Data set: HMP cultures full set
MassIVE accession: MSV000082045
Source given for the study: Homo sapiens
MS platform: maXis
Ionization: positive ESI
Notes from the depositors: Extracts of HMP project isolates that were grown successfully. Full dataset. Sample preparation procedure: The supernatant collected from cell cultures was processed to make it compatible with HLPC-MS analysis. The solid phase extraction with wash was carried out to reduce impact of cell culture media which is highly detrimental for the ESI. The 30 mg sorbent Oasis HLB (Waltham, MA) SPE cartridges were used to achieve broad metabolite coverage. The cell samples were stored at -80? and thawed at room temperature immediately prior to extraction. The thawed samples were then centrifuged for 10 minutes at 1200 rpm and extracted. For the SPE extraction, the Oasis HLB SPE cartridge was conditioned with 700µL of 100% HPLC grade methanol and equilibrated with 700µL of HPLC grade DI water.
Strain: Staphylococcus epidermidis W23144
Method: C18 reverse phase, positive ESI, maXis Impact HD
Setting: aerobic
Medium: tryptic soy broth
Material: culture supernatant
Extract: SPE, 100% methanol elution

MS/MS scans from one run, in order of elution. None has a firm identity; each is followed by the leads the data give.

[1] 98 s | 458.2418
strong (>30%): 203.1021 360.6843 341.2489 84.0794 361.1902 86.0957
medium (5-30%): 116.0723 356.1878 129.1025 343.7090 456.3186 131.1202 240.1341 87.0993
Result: Fragments with one fitting formula: 129.1025 C6H13N2O+, 86.0957 C5H12N+, 84.0794 C5H10N+. Possible markers: 86.0957 (leucine or isoleucine immonium), 84.0794 (lysine or pipecolate immonium). No confident formula. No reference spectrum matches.

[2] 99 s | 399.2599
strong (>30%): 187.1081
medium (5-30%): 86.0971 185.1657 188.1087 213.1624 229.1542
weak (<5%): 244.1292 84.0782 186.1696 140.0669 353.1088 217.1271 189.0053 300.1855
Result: Likely formula C19H34N4O5 ([M+H]+, ion C19H35N4O5+).
Possible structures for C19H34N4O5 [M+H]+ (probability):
0.07 CCC(C)C(NC(=O)C(N)C(C)C)C(=O)N1CCCC1C(=O)NC(C)C(=O)O (in silico)
0.05 CC(C)CC(N)C(=O)NC(C(=O)N1CCCC1C(=O)NC(C)C(=O)O)C(C)C (in silico)
0.03 CCC(C)C(N)C(=O)NC(C(=O)N1CCCC1C(=O)NC(C)C(=O)O)C(C)C (in silico)
0.03 CC(C)CC(NC(=O)C(N)C(C)C)C(=O)N1CCCC1C(=O)NC(C)C(=O)O (in silico)
0.82 other
Peaks:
m/z 86.0971 C5H12N+
m/z 185.1657 C10H21N2O+
m/z 187.1081 C8H15N2O3+
m/z 213.1624 C16H21+
m/z 229.1542 C11H21N2O3+
m/z 244.1292 C10H18N3O4+

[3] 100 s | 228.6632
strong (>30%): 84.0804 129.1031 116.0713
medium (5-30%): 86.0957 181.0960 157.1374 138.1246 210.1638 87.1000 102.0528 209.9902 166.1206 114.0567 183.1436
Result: No confident formula. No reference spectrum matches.

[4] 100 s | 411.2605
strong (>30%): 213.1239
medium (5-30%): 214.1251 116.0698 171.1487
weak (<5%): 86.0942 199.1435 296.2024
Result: [M+H]+ of C20H34N4O5; probably CC(C)C(N)C(=O)NC(C(=O)N1CCCC1C(=O)N1CCCC1C(=O)O)C(C)C or a near isomer.
Possible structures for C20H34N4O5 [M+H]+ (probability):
0.76 CC(C)C(N)C(=O)NC(C(=O)N1CCCC1C(=O)N1CCCC1C(=O)O)C(C)C
0.24 other
Peaks:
m/z 116.0698 C5H10NO2+
m/z 171.1487 C9H19N2O+
m/z 213.1239 C10H17N2O3+

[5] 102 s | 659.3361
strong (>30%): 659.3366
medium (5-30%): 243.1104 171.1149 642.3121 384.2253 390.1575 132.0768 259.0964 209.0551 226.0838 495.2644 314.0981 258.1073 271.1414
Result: Likely formula C27H46N8O11 ([M+H]+, ion C27H47N8O11+). Likely class: Polypeptides.
Peaks:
m/z 132.0768 C4H10N3O2+
m/z 390.1575 C9H24N7O10+
m/z 642.3121 C27H44N7O11+ (NH3 lost)
m/z 659.3366 precursor

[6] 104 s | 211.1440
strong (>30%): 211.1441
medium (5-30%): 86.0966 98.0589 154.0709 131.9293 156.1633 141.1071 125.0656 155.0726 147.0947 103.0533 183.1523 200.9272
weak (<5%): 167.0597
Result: Likely formula C11H18N2O2 ([M+H]+, ion C11H19N2O2+).

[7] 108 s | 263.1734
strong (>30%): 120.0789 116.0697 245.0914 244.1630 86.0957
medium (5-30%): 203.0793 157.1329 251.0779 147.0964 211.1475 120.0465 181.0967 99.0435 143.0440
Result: Best ion formula, uncertain: C15H23N2O2+. This scan alone may not settle the call. Some main peaks are unassigned, so the spectrum may be mixed.

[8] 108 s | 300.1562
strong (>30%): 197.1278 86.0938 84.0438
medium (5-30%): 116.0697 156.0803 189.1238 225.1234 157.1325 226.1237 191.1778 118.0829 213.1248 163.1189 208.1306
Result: Precursor loses C2H5NO2 to 225.1234. Fragments with one fitting formula: 116.0697 C5H10NO2+, 84.0438 C4H6NO+. Possible markers: 84.0438 (glutamate or glutamine fragment). No confident formula. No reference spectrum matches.
